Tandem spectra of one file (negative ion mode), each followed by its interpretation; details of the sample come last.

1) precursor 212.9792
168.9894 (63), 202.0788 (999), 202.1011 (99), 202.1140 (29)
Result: Composition C4F7O2-; not identified further. Some main peaks are unassigned, so the spectrum may be mixed. tR 1952 s. Energy setting: 25.

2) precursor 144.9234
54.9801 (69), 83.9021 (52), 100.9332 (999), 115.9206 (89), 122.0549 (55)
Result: Reads as inorganic or metal-containing ion. tR 1879 s. Energy setting: 25.

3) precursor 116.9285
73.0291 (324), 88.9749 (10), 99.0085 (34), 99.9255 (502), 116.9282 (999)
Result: No confident match or formula. tR 2160 s. Energy setting: 25.

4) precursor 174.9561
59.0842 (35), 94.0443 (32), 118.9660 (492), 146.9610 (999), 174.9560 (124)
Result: Reads as inorganic or metal-containing ion. tR 2115 s. Energy setting: 25.

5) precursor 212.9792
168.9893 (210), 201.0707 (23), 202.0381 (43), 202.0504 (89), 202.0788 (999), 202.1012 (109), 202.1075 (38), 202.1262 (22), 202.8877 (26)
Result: Composition C4F7O2-; not identified further. Some main peaks are unassigned, so the spectrum may be mixed. tR 2241 s. Energy setting: 25.

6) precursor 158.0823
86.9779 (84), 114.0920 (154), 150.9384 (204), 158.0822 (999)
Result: C7H12NO3-; most likely C7H13NO3 as [M-H]-. No structure assigned. tR 2241 s. Energy setting: 25.

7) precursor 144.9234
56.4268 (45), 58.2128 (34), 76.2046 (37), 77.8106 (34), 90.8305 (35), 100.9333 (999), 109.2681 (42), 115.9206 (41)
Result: Reads as inorganic or metal-containing ion. tR 1969 s. Energy setting: 25.

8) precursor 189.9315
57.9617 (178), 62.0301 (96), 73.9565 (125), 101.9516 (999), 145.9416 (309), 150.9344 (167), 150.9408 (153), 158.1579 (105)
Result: Reads as inorganic or metal-containing ion. tR 2118 s. Energy setting: 25.

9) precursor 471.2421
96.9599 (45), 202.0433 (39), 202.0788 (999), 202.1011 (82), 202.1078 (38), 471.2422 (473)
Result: Tentatively CC(CCC(=O)O)C1CCC2C3CCC4CC(OS(=O)(=O)O)CCC4(C)C3CC(O)C12C or a related isomer (C24H40O7S, [M-H]-). tR 2131 s. Energy setting: 25.
Assigned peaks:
96.9599: HO4S-
471.2422: C24H39O7S- (precursor)
Candidates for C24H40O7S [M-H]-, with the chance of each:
Chenodeoxycholic acid sulfate, CC(CCC(=O)O)C1CCC2C3C(OS(=O)(=O)O)CC4CC(O)CCC4(C)C3CCC12C, p=0.08
deoxycholic acid 12-sulfate, CC(CCC(=O)O)C1CCC2C3CCC4CC(O)CCC4(C)C3CC(OS(=O)(=O)O)C12C, p=0.07
deoxycholic acid sulfate, CC(CCC(=O)OS(=O)(=O)O)C1CCC2C3C(O)CC4CCCCC4(C)C3CC(O)C12C, p=0.05
CC(CCC(=O)O)C1CCC2C3CCC4CC(OS(=O)(=O)O)CCC4(C)C3CC(O)C12C, p=0.03
other, p=0.77

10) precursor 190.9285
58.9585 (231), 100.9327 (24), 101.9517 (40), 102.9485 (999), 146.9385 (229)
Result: Reads as inorganic or metal-containing ion. tR 2160 s. Energy setting: 25.

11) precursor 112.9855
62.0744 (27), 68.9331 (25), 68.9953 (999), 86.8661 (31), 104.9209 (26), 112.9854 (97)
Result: [M-H]- of C2HF3O2; best candidate, uncertain: Trifluoroacetic acid, O=C(O)C(F)(F)F. tR 2188 s. Energy setting: 25.
Assigned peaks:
68.9953: CF3-
112.9854: C2F3O2- (precursor)
Candidates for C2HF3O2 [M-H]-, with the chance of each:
Trifluoroacetic acid, O=C(O)C(F)(F)F, p=0.60
2,2-difluoro-2-hydroxyacetyl fluoride, O=C(F)C(O)(F)F, p=0.07
3,3,4-trifluorodioxetane, FC1OOC1(F)F, p=0.04
other, p=0.29

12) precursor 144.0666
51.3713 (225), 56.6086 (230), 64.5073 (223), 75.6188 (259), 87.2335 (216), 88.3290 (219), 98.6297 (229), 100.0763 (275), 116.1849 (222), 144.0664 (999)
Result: Composition C6H10NO3-; not identified further. A better scan would help confirm this. Some main peaks are unassigned, so the spectrum may be mixed. tR 2161 s. Energy setting: 25.

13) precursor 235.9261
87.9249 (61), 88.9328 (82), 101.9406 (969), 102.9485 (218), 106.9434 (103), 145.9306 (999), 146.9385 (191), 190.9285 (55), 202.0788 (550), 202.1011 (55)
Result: Reads as inorganic or metal-containing ion. tR 2186 s. Energy setting: 25.

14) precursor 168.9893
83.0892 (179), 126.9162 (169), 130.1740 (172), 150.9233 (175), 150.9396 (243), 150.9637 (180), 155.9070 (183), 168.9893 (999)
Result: Reads as inorganic or metal-containing ion. tR 2030 s. Energy setting: 25.

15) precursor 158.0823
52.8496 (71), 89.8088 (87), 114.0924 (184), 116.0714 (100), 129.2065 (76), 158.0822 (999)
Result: Composition C7H12NO3-; not identified further. A better scan would help confirm this. tR 2187 s. Energy setting: 25.
Assigned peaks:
114.0924: C6H12NO-
116.0714: C5H10NO2-
158.0822: C7H12NO3- (precursor)

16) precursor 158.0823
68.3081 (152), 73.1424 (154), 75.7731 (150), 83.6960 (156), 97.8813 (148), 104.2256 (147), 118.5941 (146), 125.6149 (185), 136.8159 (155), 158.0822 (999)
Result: Composition C7H12NO3-; not identified further. A better scan would help confirm this. Some main peaks are unassigned, so the spectrum may be mixed. tR 2117 s. Energy setting: 25.

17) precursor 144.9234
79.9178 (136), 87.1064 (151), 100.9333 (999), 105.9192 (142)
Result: Reads as inorganic or metal-containing ion. tR 2012 s. Energy setting: 25.

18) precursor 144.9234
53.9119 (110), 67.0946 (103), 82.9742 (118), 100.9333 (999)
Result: Reads as inorganic or metal-containing ion. tR 2092 s. Energy setting: 25.

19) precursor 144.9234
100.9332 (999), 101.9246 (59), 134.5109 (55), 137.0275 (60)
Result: Reads as inorganic or metal-containing ion. A better scan would help confirm this. tR 1891 s. Energy setting: 25.

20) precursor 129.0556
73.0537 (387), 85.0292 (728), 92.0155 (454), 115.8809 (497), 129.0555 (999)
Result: C6H9O3-; most likely C6H10O3 as [M-H]-. No structure assigned. tR 2207 s. Energy setting: 25.

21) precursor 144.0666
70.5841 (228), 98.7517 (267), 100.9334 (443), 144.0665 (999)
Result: Best ion formula, uncertain: C6H10NO3-. A better scan would help confirm this. tR 2124 s. Energy setting: 25.

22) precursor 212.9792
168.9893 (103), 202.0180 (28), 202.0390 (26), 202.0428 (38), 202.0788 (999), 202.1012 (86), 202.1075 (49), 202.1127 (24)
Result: Composition C4F7O2-; not identified further. Some main peaks are unassigned, so the spectrum may be mixed. tR 2122 s. Energy setting: 25.

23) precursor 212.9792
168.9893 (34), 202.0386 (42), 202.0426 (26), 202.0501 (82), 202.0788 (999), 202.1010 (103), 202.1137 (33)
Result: Composition C4F7O2-; not identified further. Some main peaks are unassigned, so the spectrum may be mixed. tR 1858 s. Energy setting: 25.

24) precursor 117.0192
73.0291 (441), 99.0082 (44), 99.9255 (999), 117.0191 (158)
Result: C4H5O4-; most likely C4H6O4 as [M-H]-. No structure assigned. The spectrum may be mixed. tR 2134 s. Energy setting: 25.

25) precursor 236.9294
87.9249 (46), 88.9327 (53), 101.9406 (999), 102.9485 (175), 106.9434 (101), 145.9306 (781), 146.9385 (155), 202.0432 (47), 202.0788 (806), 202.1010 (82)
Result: Reads as inorganic or metal-containing ion. tR 2205 s. Energy setting: 25.

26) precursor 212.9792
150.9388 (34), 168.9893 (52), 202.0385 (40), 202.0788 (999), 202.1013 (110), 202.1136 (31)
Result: Composition C4F7O2-; not identified further. Some main peaks are unassigned, so the spectrum may be mixed. tR 1918 s. Energy setting: 25.

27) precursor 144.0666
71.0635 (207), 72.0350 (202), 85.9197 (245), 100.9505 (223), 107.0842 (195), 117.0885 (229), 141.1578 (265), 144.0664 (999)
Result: Best ion formula, uncertain: C6H10NO3-. tR 2207 s. Energy setting: 25.

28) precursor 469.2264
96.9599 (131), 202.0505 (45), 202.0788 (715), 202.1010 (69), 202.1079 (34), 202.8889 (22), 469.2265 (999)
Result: Likely magnesium adduct ion: MgC18H36N3O8Na-. tR 2152 s. Energy setting: 25.

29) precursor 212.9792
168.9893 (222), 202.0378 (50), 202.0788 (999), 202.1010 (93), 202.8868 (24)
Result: Composition C4F7O2-; not identified further. Some main peaks are unassigned, so the spectrum may be mixed. tR 2188 s. Energy setting: 25.

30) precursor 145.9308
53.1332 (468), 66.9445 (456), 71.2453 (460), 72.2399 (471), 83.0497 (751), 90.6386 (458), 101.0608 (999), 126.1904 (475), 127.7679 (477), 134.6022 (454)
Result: Reads as inorganic or metal-containing ion. A better scan would help confirm this. tR 2150 s. Energy setting: 25.

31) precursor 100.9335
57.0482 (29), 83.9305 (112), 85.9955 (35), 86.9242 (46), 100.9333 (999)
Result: Reads as inorganic or metal-containing ion. tR 1828 s. Energy setting: 25.

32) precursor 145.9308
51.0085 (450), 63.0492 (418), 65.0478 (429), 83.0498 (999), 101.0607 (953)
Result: Reads as inorganic or metal-containing ion. A better scan would help confirm this. tR 2167 s. Energy setting: 25.

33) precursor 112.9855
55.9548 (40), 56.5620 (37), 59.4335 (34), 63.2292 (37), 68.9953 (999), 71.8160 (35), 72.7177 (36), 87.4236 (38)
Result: Tentatively Trifluoroacetic acid, O=C(O)C(F)(F)F or a related isomer (C2HF3O2, [M-H]-). tR 2122 s. Energy setting: 25.
Assigned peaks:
68.9953: CF3-
Candidates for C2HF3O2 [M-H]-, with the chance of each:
Trifluoroacetic acid, O=C(O)C(F)(F)F, p=0.48
other, p=0.52

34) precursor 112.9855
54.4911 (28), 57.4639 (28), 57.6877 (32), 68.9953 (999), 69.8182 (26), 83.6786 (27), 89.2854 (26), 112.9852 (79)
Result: [M-H]- of C2HF3O2; best candidate, uncertain: Trifluoroacetic acid, O=C(O)C(F)(F)F. Class: Carboxylic acids and derivatives. A better scan would help confirm this. tR 2224 s. Energy setting: 25.
Assigned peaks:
68.9953: CF3-
112.9852: C2F3O2- (precursor)
Candidates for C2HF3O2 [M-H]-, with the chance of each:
Trifluoroacetic acid, O=C(O)C(F)(F)F, p=0.63
2,2-difluoro-2-hydroxyacetyl fluoride, O=C(F)C(O)(F)F, p=0.04
other, p=0.33

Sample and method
Source: Homo sapiens
Instrument: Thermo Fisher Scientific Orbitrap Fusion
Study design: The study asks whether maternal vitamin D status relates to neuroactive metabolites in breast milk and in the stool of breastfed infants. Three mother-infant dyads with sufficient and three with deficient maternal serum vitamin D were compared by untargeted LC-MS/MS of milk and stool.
This injection: clinical group: maternal vitamin D deficient (25-D <20 ng/mL); extract: methanol; material: infant stool; chromatography: Reversed phase; Phenomenex Luna C18 (100 mm x 1 mm, 3-micron, 100 angstrom Pore); vitamin d status: Low
Data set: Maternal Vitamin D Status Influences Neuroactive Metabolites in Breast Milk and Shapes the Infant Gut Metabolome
